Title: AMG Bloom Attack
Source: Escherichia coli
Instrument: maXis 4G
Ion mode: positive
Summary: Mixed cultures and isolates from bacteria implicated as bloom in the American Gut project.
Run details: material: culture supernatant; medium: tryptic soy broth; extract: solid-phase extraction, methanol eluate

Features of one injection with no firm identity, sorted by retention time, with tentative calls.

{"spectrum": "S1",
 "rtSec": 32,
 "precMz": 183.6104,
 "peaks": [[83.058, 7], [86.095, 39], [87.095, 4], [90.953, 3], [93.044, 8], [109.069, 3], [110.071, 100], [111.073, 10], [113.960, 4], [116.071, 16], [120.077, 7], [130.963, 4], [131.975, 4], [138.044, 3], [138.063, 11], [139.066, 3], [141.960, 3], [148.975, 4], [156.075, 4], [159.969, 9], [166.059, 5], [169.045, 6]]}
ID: Unassigned.

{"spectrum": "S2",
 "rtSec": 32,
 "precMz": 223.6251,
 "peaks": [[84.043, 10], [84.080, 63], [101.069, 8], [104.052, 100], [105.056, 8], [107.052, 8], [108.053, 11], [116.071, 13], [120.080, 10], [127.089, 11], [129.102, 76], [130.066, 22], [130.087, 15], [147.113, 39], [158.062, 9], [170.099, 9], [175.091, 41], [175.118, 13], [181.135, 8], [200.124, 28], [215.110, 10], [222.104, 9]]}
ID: No confident match or formula.

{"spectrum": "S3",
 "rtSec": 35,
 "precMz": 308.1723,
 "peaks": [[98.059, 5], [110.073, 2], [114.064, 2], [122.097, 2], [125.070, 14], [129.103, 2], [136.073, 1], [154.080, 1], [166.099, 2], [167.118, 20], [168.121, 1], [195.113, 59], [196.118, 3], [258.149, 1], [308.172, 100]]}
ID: C14H22N5O3+; most likely C14H21N5O3 as [M+H]+. No structure assigned.
Assigned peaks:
- 308.172 C14H22N5O3+ (precursor)
- 195.113 C10H15N2O2+ (C4H7N3O lost)
- 167.118 C9H15N2O+ (C5H7N3O2 lost)
- 125.070 C6H9N2O+ (C8H13N3O2 lost)
- 98.059 C5H8NO+

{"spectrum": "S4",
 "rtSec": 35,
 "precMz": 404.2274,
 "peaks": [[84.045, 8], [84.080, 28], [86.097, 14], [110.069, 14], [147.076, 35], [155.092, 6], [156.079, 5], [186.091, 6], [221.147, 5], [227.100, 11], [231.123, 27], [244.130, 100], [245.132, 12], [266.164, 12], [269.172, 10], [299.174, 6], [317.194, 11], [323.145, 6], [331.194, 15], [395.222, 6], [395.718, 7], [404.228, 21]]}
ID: Small ions: 86.097 C5H12N+, 84.080 C5H10N+, 84.045 C4H6NO+.

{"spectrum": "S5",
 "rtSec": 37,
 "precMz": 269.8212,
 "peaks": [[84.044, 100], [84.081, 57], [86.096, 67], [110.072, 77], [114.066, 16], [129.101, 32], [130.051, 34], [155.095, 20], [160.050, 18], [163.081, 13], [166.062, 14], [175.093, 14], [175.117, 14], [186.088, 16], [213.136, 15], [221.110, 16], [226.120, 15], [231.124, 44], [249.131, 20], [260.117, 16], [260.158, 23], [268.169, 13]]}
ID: No confident match or formula.

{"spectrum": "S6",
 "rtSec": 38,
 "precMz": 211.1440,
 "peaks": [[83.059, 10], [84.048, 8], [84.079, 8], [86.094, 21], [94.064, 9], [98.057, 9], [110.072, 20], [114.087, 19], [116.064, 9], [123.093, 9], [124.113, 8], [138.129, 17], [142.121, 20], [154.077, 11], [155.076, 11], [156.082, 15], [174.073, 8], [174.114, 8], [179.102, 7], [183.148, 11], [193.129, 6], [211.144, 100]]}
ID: Best ion formula, uncertain: C11H19N2O2+.

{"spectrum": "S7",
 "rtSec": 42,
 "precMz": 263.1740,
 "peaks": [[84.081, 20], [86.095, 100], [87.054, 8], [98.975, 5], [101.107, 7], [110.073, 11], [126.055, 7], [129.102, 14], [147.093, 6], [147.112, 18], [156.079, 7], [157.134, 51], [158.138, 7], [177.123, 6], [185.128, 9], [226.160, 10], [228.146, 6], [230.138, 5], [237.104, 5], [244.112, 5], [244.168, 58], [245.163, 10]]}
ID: Small ions: 101.107 C5H13N2+, 87.054 C3H7N2O+, 86.095 C5H12N+, 84.081 C5H10N+.

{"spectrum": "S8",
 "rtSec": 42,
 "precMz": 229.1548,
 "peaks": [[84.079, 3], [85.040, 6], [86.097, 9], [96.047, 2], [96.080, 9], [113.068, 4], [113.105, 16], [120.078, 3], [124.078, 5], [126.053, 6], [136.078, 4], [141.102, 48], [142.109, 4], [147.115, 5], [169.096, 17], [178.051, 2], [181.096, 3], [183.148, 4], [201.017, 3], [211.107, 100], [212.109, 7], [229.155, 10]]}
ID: C11H21N2O3+; most likely C11H20N2O3 as [M+H]+. No structure assigned. Some main peaks are unassigned, so the spectrum may be mixed.

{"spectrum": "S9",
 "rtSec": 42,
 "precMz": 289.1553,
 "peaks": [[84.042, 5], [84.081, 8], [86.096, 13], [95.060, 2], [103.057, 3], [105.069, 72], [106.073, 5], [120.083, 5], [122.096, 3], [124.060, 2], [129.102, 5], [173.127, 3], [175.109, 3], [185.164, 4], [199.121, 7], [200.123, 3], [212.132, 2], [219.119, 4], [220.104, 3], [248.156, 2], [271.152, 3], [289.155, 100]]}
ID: Best ion formula, uncertain: C16H21N2O3+.
Assigned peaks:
- 289.155 C16H21N2O3+ (precursor)
- 199.121 C13H15N2+ (C3H6O3 lost)
- 175.109 C7H15N2O3+ (C9H6 lost)
- 173.127 C8H17N2O2+ (C8H4O lost)
- 129.102 C6H13N2O+ (C10H8O2 lost)
- 122.096 C8H12N+ (C8H9NO3 lost)
- 105.069 C8H9+ (C8H12N2O3 lost)
- 86.096 C5H12N+
- 84.081 C5H10N+

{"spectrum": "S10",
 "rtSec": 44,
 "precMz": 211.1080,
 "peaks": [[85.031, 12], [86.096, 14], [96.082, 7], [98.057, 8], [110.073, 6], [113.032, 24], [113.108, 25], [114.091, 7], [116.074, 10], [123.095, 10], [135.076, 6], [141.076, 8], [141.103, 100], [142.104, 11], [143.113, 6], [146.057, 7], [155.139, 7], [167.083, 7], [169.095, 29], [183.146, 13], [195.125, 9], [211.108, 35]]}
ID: Best ion formula, uncertain: C10H15N2O3+. Possibly formed in the source.
Assigned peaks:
- 211.108 C10H15N2O3+ (precursor)
- 169.095 C8H13N2O2+ (C2H2O lost)
- 167.083 C8H11N2O2+ (C2H4O lost)
- 141.103 C7H13N2O+ (C3H2O2 lost)
- 135.076 C4H11N2O3+ (C6H4 lost)
- 114.091 C6H12NO+ (C4H3NO2 lost)
- 113.108 C6H13N2+ (C4H2O3 lost)
- 86.096 C5H12N+ (C5H3NO3 lost)

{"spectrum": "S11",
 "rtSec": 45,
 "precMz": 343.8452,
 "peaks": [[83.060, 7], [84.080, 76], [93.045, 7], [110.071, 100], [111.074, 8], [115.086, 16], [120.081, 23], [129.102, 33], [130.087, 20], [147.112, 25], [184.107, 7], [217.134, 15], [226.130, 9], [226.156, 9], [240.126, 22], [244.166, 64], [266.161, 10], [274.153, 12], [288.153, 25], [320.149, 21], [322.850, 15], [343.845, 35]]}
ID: Small ions: 130.087 C6H12NO2+, 120.081 C8H10N+, 115.086 C5H11N2O+, 84.080 C5H10N+.

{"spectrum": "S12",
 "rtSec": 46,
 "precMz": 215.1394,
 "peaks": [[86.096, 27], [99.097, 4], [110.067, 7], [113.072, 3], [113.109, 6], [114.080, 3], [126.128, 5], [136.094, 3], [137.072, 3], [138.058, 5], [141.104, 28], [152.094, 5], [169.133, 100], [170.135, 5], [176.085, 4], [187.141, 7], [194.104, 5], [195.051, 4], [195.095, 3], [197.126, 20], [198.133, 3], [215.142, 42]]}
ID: C10H19N2O3+; most likely C10H18N2O3 as [M+H]+. No structure assigned. This scan alone may not settle the call.
Assigned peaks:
- 169.133 C9H17N2O+ (CH2O2 lost)
- 126.128 C8H16N+ (C2H3NO3 lost)
- 86.096 C5H12N+ (C5H7NO3 lost)

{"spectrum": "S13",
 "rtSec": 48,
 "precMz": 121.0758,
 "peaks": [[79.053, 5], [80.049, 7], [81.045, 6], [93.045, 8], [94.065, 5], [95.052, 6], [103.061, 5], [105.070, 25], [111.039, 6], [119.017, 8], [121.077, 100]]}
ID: Best ion formula, uncertain: C7H9N2+.

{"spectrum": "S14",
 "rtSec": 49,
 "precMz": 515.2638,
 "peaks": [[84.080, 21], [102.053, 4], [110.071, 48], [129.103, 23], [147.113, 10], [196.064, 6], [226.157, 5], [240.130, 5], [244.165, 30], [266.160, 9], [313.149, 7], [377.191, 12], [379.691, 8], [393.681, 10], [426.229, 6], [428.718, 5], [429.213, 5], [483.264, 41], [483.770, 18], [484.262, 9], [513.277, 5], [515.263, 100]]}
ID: Small ions: 84.080 C5H10N+.

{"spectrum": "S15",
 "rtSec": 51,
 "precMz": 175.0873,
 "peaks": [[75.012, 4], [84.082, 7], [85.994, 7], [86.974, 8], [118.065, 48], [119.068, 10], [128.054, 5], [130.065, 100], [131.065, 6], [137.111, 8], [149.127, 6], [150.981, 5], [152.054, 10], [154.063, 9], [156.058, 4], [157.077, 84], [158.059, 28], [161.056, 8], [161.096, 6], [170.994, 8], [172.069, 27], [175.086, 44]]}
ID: C10H11N2O+; most likely C10H10N2O as [M+H]+. No structure assigned. This scan alone may not settle the call.
Possible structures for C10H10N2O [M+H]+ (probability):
- 2-amino-1-(1H-indol-3-yl)ethanone, NCC(=O)c1c[nH]c2ccccc12: 31%
- not listed: 69%
Assigned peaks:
- 175.086 C10H11N2O+ (precursor)
- 158.059 C10H8NO+ (NH3 lost)
- 130.065 C9H8N+ (CH3NO lost)
- 118.065 C8H8N+ (C2H3NO lost)

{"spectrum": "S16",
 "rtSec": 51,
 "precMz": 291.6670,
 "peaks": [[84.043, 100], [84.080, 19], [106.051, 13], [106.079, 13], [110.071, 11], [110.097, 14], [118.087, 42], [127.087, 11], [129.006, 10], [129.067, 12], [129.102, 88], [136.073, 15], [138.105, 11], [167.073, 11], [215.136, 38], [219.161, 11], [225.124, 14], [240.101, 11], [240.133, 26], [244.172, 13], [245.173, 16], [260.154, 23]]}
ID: Small ions: 84.080 C5H10N+.

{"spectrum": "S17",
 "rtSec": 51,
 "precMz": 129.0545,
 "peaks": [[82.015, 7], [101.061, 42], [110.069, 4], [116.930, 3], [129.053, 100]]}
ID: C6H9O3+; most likely C6H8O3 as [M+H]+. No structure assigned.
Possible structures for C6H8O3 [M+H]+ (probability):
- 4,4-dimethyl-5-methylidenedioxolan-3-one, C=C1OOC(=O)C1(C)C: 28%
- Furaneol, CC1=C(O)C(=O)C(C)O1: 11%
- 3,4-dihydro-2H-pyran-6-yl formate, O=COC1=CCCCO1: 3%
- not listed: 58%
Assigned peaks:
- 129.053 C6H9O3+ (precursor)
- 101.061 C5H9O2+ (CO lost)

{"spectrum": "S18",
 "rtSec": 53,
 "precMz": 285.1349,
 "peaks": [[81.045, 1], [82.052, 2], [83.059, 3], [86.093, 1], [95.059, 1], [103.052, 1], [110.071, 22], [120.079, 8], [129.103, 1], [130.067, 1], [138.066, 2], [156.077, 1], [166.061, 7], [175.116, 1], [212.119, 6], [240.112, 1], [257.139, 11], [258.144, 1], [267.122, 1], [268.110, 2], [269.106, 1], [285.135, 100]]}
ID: [M+H]+ of C15H16N4O2; probably CYCLO(-HIS-PHE), O=C1NC(Cc2cnc[nH]2)C(=O)NC1Cc1ccccc1 or a near isomer. Class: Carboxylic acids and derivatives.
Possible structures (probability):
- CYCLO(-HIS-PHE), O=C1NC(Cc2cnc[nH]2)C(=O)NC1Cc1ccccc1 as [M+H]+: 71%
- Phe-his, NC(Cc1ccccc1)C(=O)NC(Cc1cnc[nH]1)C(=O)O as [M+H-H2O]+: 9%
- not listed: 20%
Assigned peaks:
- 285.135 C15H17N4O2+ (precursor)
- 268.110 C15H14N3O2+ (NH3 lost)
- 267.122 C15H15N4O+ (H2O lost)
- 257.139 C14H17N4O+ (CO lost)
- 240.112 C14H14N3O+ (CH3NO lost)
- 166.061 C7H8N3O2+ (C8H9N lost)
- 156.077 C6H10N3O2+ (C9H7N lost)
- 138.066 C6H8N3O+ (C9H9NO lost)
- 120.079 C8H10N+ (C7H7N3O2 lost)
- 110.071 C5H8N3+ (C10H9NO2 lost)
- 83.059 C4H7N2+
- 81.045 C4H5N2+

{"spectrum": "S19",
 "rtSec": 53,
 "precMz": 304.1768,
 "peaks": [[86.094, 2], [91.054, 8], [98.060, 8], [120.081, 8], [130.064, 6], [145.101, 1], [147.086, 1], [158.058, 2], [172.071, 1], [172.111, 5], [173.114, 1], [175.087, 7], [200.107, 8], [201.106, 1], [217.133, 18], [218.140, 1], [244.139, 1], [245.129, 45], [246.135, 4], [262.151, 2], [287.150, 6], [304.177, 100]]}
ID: [M+H]+ of C15H21N5O2; probably N=C(N)NCCCC1NC(=O)C(Cc2ccccc2)NC1=O or a near isomer. Class: Carboxylic acids and derivatives.
Possible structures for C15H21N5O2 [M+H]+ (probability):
- N=C(N)NCCCC1NC(=O)C(Cc2ccccc2)NC1=O: 73%
- not listed: 27%
Assigned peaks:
- 304.177 C15H22N5O2+ (precursor)
- 287.150 C15H19N4O2+ (NH3 lost)
- 245.129 C14H17N2O2+ (CH5N3 lost)
- 217.133 C13H17N2O+ (C2H5N3O lost)
- 200.107 C13H14NO+ (C2H8N4O lost)
- 175.087 C10H11N2O+ (C5H11N3O lost)
- 172.111 C12H14N+ (C3H8N4O2 lost)
- 130.064 C9H8N+ (C6H14N4O2 lost)
- 120.081 C8H10N+ (C7H12N4O2 lost)
- 98.060 C5H8NO+
- 91.054 C7H7+

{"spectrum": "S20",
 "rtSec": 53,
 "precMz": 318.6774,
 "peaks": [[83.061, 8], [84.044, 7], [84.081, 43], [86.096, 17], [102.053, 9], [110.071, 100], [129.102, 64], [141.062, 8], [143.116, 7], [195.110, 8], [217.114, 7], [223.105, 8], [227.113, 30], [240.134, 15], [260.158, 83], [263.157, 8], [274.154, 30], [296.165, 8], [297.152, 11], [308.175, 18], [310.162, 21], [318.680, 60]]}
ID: Small ions: 86.096 C5H12N+, 84.081 C5H10N+, 84.044 C4H6NO+, 83.061 C4H7N2+.

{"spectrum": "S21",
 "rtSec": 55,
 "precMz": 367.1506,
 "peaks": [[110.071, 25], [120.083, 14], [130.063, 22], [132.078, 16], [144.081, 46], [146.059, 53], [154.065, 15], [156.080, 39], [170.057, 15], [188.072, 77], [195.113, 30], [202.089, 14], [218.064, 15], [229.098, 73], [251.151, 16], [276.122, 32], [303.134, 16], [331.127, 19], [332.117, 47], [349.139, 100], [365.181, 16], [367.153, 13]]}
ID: [M+H]+ of C17H22N2O7; probably 1-beta-D-Glucopyranosyl-L-tryptophan, NC(Cc1cn(C2OC(CO)C(O)C(O)C2O)c2ccccc12)C(=O)O or a near isomer.
Possible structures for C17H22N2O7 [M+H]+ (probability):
- Tryptophan 2-C-mannoside, NC(Cc1c(C2OC(CO)C(O)C(O)C2O)[nH]c2ccccc12)C(=O)O: 30%
- 1-beta-D-Glucopyranosyl-L-tryptophan, NC(Cc1cn(C2OC(CO)C(O)C(O)C2O)c2ccccc12)C(=O)O: 22%
- O=C(O)C1Cc2c([nH]c3ccccc23)C(C(O)C(O)C(O)C(O)CO)N1: 3%
- not listed: 45%
Assigned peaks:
- 367.153 C17H23N2O7+ (precursor)
- 349.139 C17H21N2O6+ (H2O lost)
- 331.127 C17H19N2O5+ (2 H2O lost)
- 303.134 C16H19N2O4+ (CH2O2 + H2O lost)
- 276.122 C15H18NO4+ (C2H5NO3 lost)
- 229.098 C13H13N2O2+ (C4H10O5 lost)
- 218.064 C8H12NO6+ (C9H11NO lost)
- 195.113 C10H15N2O2+ (C7H8O5 lost)
- 156.080 C11H10N+
- 154.065 C11H8N+
- 146.059 C9H8NO+
- 144.081 C10H10N+

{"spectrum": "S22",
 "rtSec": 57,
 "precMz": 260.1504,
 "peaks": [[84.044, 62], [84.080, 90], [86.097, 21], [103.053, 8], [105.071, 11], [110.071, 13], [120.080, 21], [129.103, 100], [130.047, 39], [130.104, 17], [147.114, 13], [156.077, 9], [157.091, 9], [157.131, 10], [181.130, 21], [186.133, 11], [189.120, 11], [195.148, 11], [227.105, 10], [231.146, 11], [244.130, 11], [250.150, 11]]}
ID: Best ion formula, uncertain: C12H22NO5+. The call may need more than this one scan.
